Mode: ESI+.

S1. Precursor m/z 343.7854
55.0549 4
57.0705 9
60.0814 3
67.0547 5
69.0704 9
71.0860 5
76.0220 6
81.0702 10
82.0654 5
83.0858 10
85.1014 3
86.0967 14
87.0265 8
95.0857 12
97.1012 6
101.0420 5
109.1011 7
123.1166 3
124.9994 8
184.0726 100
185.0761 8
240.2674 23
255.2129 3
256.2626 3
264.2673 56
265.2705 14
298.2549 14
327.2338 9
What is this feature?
Fragments with one fitting formula: 109.1011 C8H13+, 97.1012 C7H13+, 95.0857 C7H11+, 86.0967 C5H12N+, 83.0858 C6H11+, 81.0702 C6H9+, 71.0860 C5H11+, 69.0704 C5H9+, 67.0547 C5H7+. The spectrum may be mixed. Observed at 12.2 min. Collision energy 30.

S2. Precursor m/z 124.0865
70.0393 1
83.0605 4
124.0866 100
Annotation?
The ion is C6H10N3+. A better scan would help confirm this. Observed at 12.2 min. Collision energy 30.
Fragment ions: 124.0866 precursor; 83.0605 C4H7N2+ loss of C2H3N

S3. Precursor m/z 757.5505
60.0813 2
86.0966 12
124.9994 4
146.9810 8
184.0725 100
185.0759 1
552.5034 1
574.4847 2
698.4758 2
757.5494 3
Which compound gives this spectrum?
Probably PC 34:3, C42H78NO8P, as [M+H]+. The selected precursor is its M+1 isotope peak. Observed at 12.5 min. Collision energy 30.

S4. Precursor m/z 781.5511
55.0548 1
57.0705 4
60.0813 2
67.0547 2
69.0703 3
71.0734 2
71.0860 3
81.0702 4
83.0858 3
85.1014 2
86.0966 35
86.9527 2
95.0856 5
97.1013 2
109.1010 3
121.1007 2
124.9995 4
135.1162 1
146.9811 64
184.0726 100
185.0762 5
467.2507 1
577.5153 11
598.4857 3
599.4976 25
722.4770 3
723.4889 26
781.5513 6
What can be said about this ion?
Probably PC 36:5, C44H78NO8P, as [M+H]+. The selected precursor is its M+1 isotope peak. Observed at 12.6 min. Collision energy 30.

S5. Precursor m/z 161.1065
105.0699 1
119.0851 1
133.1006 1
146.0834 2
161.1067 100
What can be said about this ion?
Ion C10H13N2+, likely [M+H]+ of C10H12N2; structure open. Observed at 12.3 min. Collision energy 30.
Structure candidates, most likely first: glycinexylidide, Cc1cccc(C)c1NC(=O)CN as [M+H-H2O]+ 11%; 3-methyl-6-propan-2-ylpyrrolo[3,4-c]pyrrole, CC1=C2C=NC(C(C)C)=C2C=N1 as [M+H]+ 4%; Cc1ccc2c(C)[n+](C)ccn12 as [M]+ 4%; not listed 81%
Fragment ions: 161.1067 precursor; 146.0834 C9H10N2+•; 119.0851 C9H11+ loss of CH2N2; 105.0699 C8H9+ loss of C2H4N2

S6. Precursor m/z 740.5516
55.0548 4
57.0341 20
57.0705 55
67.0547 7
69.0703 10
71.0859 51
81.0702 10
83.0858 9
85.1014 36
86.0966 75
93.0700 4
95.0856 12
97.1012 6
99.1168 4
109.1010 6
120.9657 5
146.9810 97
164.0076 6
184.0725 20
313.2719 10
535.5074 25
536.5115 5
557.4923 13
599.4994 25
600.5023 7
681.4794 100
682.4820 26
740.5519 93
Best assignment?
Probably PC O-32:1, C40H80NO7P, as [M+Na]+. Observed at 12.5 min. Collision energy 30.
Fragment ions: 740.5519 precursor; 681.4794 C37H71NaO7P+ loss of C3H9N; 557.4923 C37H65O3+ loss of C3H15NNaO4P; 164.0076 C2H8NNaO4P+; 146.9810 C2H5NaO4P+; 109.1010 C8H13+; 99.1168 C7H15+; 97.1012 C7H13+; 95.0856 C7H11+; 93.0700 C7H9+; 86.0966 C5H12N+; 85.1014 C6H13+; 83.0858 C6H11+; 81.0702 C6H9+; 71.0859 C5H11+; 69.0703 C5H9+; 67.0547 C5H7+; 57.0705 C4H9+; 57.0341 C3H5O+

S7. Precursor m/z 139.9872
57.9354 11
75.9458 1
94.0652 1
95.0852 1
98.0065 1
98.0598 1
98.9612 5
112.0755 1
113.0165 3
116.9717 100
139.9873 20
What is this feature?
Likely inorganic or metal-containing ion. Observed at 12.2 min. Collision energy 30.

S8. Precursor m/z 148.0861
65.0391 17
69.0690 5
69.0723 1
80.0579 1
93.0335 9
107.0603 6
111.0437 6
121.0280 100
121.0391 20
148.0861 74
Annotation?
Fragments with one fitting formula: 107.0603 C6H7N2+, 65.0391 C5H5+. The spectrum may be mixed. Observed at 12.5 min. Collision energy 30.

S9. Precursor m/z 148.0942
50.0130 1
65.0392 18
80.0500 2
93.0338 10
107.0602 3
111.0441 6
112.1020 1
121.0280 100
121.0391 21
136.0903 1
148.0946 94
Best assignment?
The ion is C9H11N2+. The selected precursor is its M+1 isotope peak. The spectrum may be mixed. Observed at 12.5 min. Collision energy 30.

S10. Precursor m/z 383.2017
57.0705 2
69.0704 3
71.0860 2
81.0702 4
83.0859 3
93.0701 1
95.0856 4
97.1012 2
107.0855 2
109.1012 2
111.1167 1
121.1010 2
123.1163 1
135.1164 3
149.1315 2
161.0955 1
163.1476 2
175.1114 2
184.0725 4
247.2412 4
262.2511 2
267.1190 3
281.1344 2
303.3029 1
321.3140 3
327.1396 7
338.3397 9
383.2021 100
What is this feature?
Precursor loses C4H8 to 327.1396. Fragments with one fitting formula: 163.1476 C12H19+, 135.1164 C10H15+, 123.1163 C9H15+, 121.1010 C9H13+, 111.1167 C8H15+, 109.1012 C8H13+, 107.0855 C8H11+, 97.1012 C7H13+, 95.0856 C7H11+, 93.0701 C7H9+, 83.0859 C6H11+, 81.0702 C6H9+, 71.0860 C5H11+, 69.0704 C5H9+. Observed at 12.5 min. Collision energy 30.

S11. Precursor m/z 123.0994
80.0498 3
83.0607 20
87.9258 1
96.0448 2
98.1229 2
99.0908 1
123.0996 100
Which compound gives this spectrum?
Tentative composition C8H12N+. The selected precursor is its M+1 isotope peak. The spectrum may be mixed. Observed at 12.6 min. Collision energy 30.

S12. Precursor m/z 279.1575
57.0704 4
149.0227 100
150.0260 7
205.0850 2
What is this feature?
[M+H]+ of C16H22O4; a weak lead is Dibutyl phthalate, CCCCOC(=O)c1ccccc1C(=O)OCCCC or something close to it. Class: Benzene and substituted derivatives. Observed at 12.5 min. Collision energy 30.
Structure candidates for C16H22O4 [M+H]+, most likely first: Dibutyl phthalate, CCCCOC(=O)c1ccccc1C(=O)OCCCC 55%; Diisobutyl phthalate, CC(C)COC(=O)c1ccccc1C(=O)OCC(C)C 11%; not listed 34%
Fragment ions: 149.0227 C8H5O3+ loss of C8H18O; 57.0704 C4H9+

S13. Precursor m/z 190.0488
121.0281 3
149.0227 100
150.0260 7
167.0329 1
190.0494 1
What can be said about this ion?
Tentative composition C10H8NO3+. Observed at 12.5 min. Collision energy 30.
Fragment ions: 190.0494 precursor; 149.0227 C8H5O3+ loss of C2H3N

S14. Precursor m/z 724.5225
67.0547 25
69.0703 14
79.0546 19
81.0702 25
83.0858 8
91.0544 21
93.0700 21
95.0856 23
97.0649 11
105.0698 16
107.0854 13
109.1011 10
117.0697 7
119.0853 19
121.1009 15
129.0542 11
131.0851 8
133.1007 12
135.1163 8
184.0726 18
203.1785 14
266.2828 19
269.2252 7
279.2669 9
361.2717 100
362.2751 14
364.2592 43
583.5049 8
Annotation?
The ion is C41H75NO7P+. Class: Glycerophospholipids. Observed at 12.2 min. Collision energy 30.
Fragment ions: 364.2592 C22H36O4+•; 279.2669 C19H35O+; 269.2252 C20H29+; 203.1785 C15H23+; 184.0726 C5H15NO4P+; 135.1163 C10H15+; 133.1007 C10H13+; 131.0851 C10H11+; 129.0542 C6H9O3+; 121.1009 C9H13+; 119.0853 C9H11+; 117.0697 C9H9+; 109.1011 C8H13+; 107.0854 C8H11+; 105.0698 C8H9+; 97.0649 C6H9O+; 95.0856 C7H11+; 93.0700 C7H9+; 91.0544 C7H7+; 83.0858 C6H11+; 81.0702 C6H9+; 79.0546 C6H7+; 69.0703 C5H9+; 67.0547 C5H7+

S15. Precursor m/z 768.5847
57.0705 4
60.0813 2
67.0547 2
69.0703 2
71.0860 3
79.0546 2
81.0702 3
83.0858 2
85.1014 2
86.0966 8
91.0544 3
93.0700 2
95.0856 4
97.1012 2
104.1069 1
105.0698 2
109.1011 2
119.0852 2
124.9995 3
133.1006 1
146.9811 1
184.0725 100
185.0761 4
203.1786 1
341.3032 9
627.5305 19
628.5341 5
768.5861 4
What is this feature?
Tentative composition C44H83NO7P+. Class: Glycerophospholipids. The spectrum may be mixed. Observed at 12.2 min. Collision energy 30.
Fragment ions: 768.5861 precursor; 184.0725 C5H15NO4P+; 95.0856 C7H11+; 86.0966 C5H12N+

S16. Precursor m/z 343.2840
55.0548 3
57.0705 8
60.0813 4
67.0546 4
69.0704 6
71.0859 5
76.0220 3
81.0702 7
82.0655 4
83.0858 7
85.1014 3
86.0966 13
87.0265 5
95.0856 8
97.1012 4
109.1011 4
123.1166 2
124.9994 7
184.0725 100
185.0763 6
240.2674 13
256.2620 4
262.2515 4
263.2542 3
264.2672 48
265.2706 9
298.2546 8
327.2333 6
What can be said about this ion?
Likely multiply charged ion. Another ion of the same compound would help confirm this. Observed at 12.2 min. Collision energy 30.

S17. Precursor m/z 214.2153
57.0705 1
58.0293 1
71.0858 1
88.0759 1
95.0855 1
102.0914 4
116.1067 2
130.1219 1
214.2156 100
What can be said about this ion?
[M+H]+ of C13H27NO; a weak lead is N-methyldodecanamide, CCCCCCCCCCCC(=O)NC or something close to it. Class: Fatty Acyls. Observed at 12.3 min. Collision energy 30.
Structure candidates for C13H27NO [M+H]+, most likely first: N-methyldodecanamide, CCCCCCCCCCCC(=O)NC 54%; Tridecanamide, CCCCCCCCCCCCC(N)=O 9%; not listed 37%
Fragment ions: 214.2156 precursor; 130.1219 C7H16NO+ loss of C6H12; 116.1067 C6H14NO+ loss of C7H14; 102.0914 C5H12NO+ loss of C8H16; 95.0855 C7H11+ loss of C6H17NO; 88.0759 C4H10NO+ loss of C9H18; 71.0858 C5H11+ loss of C8H17NO; 58.0293 C2H4NO+ loss of C11H24; 57.0705 C4H9+ loss of C9H19NO

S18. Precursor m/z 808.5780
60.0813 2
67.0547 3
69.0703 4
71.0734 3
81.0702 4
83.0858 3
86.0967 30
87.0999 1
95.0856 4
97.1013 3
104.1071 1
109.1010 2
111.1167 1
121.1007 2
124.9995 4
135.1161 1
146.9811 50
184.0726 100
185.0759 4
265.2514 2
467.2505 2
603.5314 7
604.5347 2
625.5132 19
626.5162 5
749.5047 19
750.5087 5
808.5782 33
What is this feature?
Tentative composition C44H84NNaO8P+. Class: Glycerophospholipids. Observed at 12.6 min. Collision energy 30.
Fragment ions: 808.5782 precursor; 603.5314 C37H72NaO4+; 146.9811 C2H5NaO4P+; 86.0967 C5H12N+

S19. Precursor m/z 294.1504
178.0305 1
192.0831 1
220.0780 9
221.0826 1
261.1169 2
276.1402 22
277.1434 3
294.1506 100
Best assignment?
Formula candidates: C16H24NO2S+ (score 0.71, explains 73%). The first would be C16H23NO2S as [M+H]+. Assuming C16H24NO2S+: fragment formulas: 276.1402 C16H22NOS+, 220.0780 C12H14NOS+. Precursor loses H2O to 276.1402. Observed at 12.5 min. Collision energy 30.

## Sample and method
Organism or sample type: Homo sapiens
This injection: method: positive mode, HSS T3 reversed phase; treatment: nicotinamide 10 mM for 6 h, then pyruvate deprivation; genotype: SIRT3 knockdown (shSIRT3); time: 72 h pyruvate deprivation; material: colorectal cancer cells; strain: RKO
Project: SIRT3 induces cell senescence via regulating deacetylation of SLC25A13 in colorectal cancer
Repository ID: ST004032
